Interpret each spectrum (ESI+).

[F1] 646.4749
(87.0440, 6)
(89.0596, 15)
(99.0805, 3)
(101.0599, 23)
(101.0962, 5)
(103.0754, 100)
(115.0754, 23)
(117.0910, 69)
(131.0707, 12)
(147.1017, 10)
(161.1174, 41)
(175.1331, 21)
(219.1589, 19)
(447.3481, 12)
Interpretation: By mass alone: 161.1174 C8H17O3+, 147.1017 C7H15O3+, 131.0707 C6H11O3+, 117.0910 C6H13O2+, 115.0754 C6H11O2+, 103.0754 C5H11O2+, 101.0962 C6H13O+, 101.0599 C5H9O2+, 89.0596 C4H9O2+, 87.0440 C4H7O2+. RT 8.3 min.

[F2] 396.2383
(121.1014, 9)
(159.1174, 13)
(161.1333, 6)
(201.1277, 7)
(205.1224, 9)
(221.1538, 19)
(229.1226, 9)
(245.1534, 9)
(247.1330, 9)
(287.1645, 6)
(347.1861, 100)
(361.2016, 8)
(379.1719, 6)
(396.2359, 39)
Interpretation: By mass alone: 161.1333 C12H17+, 159.1174 C12H15+, 121.1014 C9H13+. RT 8.6 min.

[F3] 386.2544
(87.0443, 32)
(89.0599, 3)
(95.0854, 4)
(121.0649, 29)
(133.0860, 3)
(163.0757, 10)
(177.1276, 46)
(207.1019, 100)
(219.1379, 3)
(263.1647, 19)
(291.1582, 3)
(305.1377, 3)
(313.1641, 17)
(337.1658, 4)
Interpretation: By mass alone: 121.0649 C8H9O+, 87.0443 C4H7O2+. RT 8.8 min.

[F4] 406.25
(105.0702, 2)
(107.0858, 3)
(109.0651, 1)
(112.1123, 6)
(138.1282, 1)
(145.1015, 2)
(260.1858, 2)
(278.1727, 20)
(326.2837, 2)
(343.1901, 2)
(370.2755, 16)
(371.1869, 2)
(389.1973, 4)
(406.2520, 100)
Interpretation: By mass alone: 145.1015 C11H13+, 138.1282 C9H16N+, 112.1123 C7H14N+, 109.0651 C7H9O+, 107.0858 C8H11+, 105.0702 C8H9+. RT 8.6 min.

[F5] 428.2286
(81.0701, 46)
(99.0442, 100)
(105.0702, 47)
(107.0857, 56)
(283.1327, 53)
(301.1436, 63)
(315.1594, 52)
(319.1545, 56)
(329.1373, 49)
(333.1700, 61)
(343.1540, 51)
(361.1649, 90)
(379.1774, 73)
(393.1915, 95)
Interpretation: By mass alone: 107.0857 C8H11+, 105.0702 C8H9+, 99.0442 C5H7O2+, 81.0701 C6H9+. RT 8.4 min.

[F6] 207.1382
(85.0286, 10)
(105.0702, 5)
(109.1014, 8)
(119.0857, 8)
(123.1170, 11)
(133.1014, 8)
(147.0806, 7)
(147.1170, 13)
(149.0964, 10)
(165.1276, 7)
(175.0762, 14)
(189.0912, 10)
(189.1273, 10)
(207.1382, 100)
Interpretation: By mass alone: 165.1276 C11H17O+, 149.0964 C10H13O+, 147.1170 C11H15+, 133.1014 C10H13+, 123.1170 C9H15+, 119.0857 C9H11+, 109.1014 C8H13+, 105.0702 C8H9+, 85.0286 C4H5O2+. RT 8.4 min.

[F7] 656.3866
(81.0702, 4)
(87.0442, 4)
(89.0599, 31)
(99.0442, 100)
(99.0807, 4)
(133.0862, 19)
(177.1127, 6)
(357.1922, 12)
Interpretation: By mass alone: 133.0862 C6H13O3+, 99.0442 C5H7O2+, 89.0599 C4H9O2+. Often a marker: 133.0862 (polyethylene glycol unit), 89.0599 (polyethylene glycol unit); isomers are possible. RT 8.4 min.

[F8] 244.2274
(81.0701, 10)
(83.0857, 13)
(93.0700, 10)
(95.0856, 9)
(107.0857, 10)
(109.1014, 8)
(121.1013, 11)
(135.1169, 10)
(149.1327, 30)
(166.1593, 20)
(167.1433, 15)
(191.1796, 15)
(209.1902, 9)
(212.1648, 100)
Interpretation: By mass alone: 83.0857 C6H11+. RT 8.3 min.

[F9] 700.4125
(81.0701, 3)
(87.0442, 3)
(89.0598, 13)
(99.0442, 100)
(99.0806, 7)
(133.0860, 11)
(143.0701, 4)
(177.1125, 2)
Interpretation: By mass alone: 133.0860 C6H13O3+, 99.0806 C6H11O+, 99.0442 C5H7O2+, 89.0598 C4H9O2+. RT 8.4 min.

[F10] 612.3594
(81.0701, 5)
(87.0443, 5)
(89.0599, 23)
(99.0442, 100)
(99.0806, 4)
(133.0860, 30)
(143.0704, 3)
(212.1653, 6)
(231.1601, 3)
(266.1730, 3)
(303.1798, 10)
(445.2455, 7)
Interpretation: By mass alone: 133.0860 C6H13O3+, 99.0442 C5H7O2+, 89.0599 C4H9O2+, 87.0443 C4H7O2+. Often a marker: 133.0860 (polyethylene glycol unit), 89.0599 (polyethylene glycol unit); isomers are possible. RT 8.3 min.

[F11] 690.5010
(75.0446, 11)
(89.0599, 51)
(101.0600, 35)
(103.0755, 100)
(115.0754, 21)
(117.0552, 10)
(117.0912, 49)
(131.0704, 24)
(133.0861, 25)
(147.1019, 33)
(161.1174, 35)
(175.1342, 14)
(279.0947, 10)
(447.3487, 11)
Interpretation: By mass alone: 161.1174 C8H17O3+, 147.1019 C7H15O3+, 133.0861 C6H13O3+, 131.0704 C6H11O3+, 117.0912 C6H13O2+, 117.0552 C5H9O3+, 115.0754 C6H11O2+, 103.0755 C5H11O2+, 101.0600 C5H9O2+, 89.0599 C4H9O2+, 75.0446 C3H7O2+. Often a marker: 133.0861 (polyethylene glycol unit), 89.0599 (polyethylene glycol unit); isomers are possible. RT 8.4 min.

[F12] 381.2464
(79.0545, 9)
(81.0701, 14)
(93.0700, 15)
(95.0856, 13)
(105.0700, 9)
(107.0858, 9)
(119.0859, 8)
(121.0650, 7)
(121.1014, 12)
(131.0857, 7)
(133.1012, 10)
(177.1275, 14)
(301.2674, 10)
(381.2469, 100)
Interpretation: By mass alone: 133.1012 C10H13+, 131.0857 C10H11+, 121.1014 C9H13+, 121.0650 C8H9O+, 119.0859 C9H11+, 107.0858 C8H11+, 105.0700 C8H9+, 95.0856 C7H11+, 93.0700 C7H9+, 81.0701 C6H9+, 79.0545 C6H7+. RT 8.5 min.

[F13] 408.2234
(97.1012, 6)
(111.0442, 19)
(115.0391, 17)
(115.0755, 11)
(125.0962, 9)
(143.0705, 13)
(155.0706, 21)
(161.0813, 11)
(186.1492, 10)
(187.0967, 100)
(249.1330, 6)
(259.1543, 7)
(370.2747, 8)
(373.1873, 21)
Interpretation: By mass alone: 161.0813 C7H13O4+, 155.0706 C8H11O3+, 143.0705 C7H11O3+, 125.0962 C8H13O+, 115.0755 C6H11O2+, 115.0391 C5H7O3+, 111.0442 C6H7O2+, 97.1012 C7H13+. RT 8.5 min.

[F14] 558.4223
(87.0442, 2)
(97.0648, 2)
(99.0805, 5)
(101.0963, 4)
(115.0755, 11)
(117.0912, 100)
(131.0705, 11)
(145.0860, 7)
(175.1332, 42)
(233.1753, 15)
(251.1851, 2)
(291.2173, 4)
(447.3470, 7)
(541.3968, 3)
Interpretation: By mass alone: 145.0860 C7H13O3+, 131.0705 C6H11O3+, 117.0912 C6H13O2+, 115.0755 C6H11O2+. RT 8.4 min.

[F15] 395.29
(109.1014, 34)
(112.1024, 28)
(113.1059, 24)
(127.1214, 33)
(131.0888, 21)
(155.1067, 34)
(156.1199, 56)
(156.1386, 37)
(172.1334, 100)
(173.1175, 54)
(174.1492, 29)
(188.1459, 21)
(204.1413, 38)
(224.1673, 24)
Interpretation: By mass alone: 174.1492 C9H20NO2+, 173.1175 C9H17O3+, 172.1334 C9H18NO2+, 156.1386 C9H18NO+, 155.1067 C9H15O2+, 109.1014 C8H13+. RT 8.3 min.

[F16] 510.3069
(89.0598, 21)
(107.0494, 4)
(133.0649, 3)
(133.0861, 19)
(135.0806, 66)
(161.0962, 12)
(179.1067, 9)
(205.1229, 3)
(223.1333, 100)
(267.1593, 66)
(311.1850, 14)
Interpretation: By mass alone: 135.0806 C9H11O+, 133.0861 C6H13O3+, 89.0598 C4H9O2+. Often a marker: 133.0861 (polyethylene glycol unit), 89.0598 (polyethylene glycol unit); isomers are possible. RT 8.4 min.

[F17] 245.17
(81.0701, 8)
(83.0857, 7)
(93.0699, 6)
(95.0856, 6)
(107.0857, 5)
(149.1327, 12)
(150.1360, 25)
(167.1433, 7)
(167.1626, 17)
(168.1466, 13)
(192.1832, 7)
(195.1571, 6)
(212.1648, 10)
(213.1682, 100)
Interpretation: By mass alone: 167.1433 C11H19O+, 95.0856 C7H11+, 83.0857 C6H11+, 81.0701 C6H9+. RT 8.3 min.

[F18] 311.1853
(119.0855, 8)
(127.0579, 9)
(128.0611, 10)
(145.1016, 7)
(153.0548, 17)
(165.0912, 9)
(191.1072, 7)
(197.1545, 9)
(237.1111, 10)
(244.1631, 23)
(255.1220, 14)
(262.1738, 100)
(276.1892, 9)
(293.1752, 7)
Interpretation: By mass alone: 153.0548 C8H9O3+, 145.1016 C11H13+, 119.0855 C9H11+. RT 8.7 min.

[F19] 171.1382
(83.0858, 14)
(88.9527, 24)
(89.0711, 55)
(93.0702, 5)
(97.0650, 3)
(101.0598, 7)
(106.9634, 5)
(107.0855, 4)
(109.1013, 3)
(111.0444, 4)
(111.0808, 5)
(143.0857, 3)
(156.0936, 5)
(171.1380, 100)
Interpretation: By mass alone: 111.0808 C7H11O+, 109.1013 C8H13+, 101.0598 C5H9O2+, 97.0650 C6H9O+, 83.0858 C6H11+. RT 8.7 min.

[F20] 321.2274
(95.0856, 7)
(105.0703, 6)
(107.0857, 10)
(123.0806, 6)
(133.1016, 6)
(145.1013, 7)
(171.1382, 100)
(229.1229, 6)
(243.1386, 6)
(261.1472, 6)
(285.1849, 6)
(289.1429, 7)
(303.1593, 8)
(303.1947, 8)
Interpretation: By mass alone: 171.1382 C10H19O2+, 107.0857 C8H11+, 105.0703 C8H9+, 95.0856 C7H11+. RT 8.8 min.

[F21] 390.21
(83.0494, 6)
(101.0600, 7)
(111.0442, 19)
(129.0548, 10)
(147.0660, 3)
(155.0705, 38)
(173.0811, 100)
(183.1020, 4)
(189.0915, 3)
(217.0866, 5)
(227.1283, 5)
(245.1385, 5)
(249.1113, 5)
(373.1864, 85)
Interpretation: By mass alone: 173.0811 C8H13O4+, 155.0705 C8H11O3+, 129.0548 C6H9O3+, 111.0442 C6H7O2+, 101.0600 C5H9O2+, 83.0494 C5H7O+. RT 8.7 min.

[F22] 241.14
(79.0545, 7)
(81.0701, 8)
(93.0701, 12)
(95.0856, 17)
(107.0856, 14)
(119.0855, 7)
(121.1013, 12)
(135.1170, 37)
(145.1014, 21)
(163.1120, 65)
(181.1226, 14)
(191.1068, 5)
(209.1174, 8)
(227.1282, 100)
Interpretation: No annotation. RT 8.6 min.

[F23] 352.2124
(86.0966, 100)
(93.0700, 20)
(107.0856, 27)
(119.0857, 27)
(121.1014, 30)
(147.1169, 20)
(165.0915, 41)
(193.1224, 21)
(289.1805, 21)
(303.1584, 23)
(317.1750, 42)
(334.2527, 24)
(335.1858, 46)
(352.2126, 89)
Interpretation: By mass alone: 165.0915 C10H13O2+, 147.1169 C11H15+, 121.1014 C9H13+, 119.0857 C9H11+, 107.0856 C8H11+, 93.0700 C7H9+, 86.0966 C5H12N+. Often a marker: 86.0966 (leucine or isoleucine immonium); isomers are possible. RT 8.7 min.

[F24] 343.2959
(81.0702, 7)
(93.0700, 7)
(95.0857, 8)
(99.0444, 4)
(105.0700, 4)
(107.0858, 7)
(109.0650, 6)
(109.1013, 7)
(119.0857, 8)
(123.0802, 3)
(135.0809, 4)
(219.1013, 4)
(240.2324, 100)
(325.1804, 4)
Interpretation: By mass alone: 119.0857 C9H11+, 109.1013 C8H13+, 109.0650 C7H9O+, 107.0858 C8H11+, 95.0857 C7H11+, 93.0700 C7H9+, 81.0702 C6H9+. RT 8.6 min.

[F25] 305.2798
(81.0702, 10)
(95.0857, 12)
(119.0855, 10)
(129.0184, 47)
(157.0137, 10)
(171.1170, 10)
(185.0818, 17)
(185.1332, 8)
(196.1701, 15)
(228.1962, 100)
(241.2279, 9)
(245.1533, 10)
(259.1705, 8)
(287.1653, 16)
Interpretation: By mass alone: 95.0857 C7H11+, 81.0702 C6H9+. RT 8.6 min.

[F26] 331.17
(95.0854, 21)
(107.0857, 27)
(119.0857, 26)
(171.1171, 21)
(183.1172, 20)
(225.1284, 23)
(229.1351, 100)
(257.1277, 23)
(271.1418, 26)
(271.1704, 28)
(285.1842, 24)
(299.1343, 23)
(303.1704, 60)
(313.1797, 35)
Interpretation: By mass alone: 171.1171 C13H15+, 119.0857 C9H11+, 107.0857 C8H11+, 95.0854 C7H11+. RT 8.7 min.

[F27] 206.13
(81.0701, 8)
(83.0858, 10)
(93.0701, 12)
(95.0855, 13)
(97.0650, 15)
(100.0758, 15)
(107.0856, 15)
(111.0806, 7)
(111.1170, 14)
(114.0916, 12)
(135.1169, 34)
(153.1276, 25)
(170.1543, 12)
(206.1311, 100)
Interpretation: By mass alone: 170.1543 C10H20NO+, 153.1276 C10H17O+, 135.1169 C10H15+, 114.0916 C6H12NO+, 111.1170 C8H15+, 111.0806 C7H11O+, 107.0856 C8H11+, 100.0758 C5H10NO+, 97.0650 C6H9O+, 95.0855 C7H11+, 93.0701 C7H9+, 83.0858 C6H11+, 81.0701 C6H9+. RT 8.6 min.

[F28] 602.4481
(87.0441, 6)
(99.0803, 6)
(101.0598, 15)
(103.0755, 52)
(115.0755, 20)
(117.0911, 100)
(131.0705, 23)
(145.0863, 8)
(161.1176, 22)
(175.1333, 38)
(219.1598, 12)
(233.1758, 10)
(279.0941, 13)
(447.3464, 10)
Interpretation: By mass alone: 161.1176 C8H17O3+, 145.0863 C7H13O3+, 131.0705 C6H11O3+, 117.0911 C6H13O2+, 115.0755 C6H11O2+, 103.0755 C5H11O2+, 101.0598 C5H9O2+, 99.0803 C6H11O+, 87.0441 C4H7O2+. RT 8.4 min.

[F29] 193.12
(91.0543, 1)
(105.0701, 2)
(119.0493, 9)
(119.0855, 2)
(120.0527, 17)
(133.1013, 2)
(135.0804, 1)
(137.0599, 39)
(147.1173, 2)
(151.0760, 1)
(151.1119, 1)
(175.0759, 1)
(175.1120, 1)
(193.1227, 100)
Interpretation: No annotation. RT 8.7 min.

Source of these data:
Source given for the study: environmental samples
Mass spectrometer: Q Exactive
Study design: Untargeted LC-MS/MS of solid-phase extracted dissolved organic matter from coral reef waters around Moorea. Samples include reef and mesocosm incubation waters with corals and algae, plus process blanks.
Extract: solid-phase extraction (PPL)
Setting: coral reef, Moorea
Material: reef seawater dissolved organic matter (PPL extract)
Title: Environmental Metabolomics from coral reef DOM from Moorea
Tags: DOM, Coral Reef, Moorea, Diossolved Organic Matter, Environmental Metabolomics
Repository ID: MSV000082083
